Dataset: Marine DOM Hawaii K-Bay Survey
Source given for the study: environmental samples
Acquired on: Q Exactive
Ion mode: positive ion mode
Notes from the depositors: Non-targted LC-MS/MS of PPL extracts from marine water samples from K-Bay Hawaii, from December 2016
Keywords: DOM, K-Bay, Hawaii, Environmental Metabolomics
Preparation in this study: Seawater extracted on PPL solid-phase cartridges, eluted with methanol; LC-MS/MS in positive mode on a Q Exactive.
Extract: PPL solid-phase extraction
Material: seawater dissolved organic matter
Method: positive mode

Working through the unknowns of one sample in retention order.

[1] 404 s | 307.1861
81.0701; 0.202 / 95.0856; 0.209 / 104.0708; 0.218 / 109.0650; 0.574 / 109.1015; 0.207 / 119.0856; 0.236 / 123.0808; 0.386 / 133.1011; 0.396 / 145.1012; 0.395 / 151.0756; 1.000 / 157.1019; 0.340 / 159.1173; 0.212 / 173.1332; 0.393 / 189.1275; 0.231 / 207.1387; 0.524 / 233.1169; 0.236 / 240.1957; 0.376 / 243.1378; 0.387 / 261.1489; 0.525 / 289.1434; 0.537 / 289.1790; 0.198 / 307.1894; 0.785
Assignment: Small ions: 173.1332 C13H17+, 159.1173 C12H15+, 157.1019 C12H13+, 119.0856 C9H11+, 109.1015 C8H13+, 104.0708 C4H10NO2+, 95.0856 C7H11+, 81.0701 C6H9+. No confident formula. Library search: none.

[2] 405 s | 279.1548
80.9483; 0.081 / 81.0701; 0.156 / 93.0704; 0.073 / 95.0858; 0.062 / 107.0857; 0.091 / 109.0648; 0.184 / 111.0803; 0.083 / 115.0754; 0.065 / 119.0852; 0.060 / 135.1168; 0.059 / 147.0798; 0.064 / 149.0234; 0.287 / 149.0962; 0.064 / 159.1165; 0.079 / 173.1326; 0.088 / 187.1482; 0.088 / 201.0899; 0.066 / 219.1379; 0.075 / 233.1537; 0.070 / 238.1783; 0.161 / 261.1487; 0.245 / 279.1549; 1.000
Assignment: Small ions: 135.1168 C10H15+, 95.0858 C7H11+, 93.0704 C7H9+, 81.0701 C6H9+. No confident formula. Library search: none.

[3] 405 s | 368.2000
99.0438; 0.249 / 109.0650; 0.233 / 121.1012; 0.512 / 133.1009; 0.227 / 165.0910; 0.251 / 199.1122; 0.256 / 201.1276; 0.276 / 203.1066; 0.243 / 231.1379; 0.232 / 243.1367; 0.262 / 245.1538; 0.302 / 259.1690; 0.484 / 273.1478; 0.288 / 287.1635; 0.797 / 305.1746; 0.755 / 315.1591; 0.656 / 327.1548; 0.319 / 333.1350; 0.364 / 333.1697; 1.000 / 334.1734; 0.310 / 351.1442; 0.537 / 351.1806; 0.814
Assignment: Small ions: 133.1009 C10H13+, 121.1012 C9H13+. No confident formula. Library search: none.
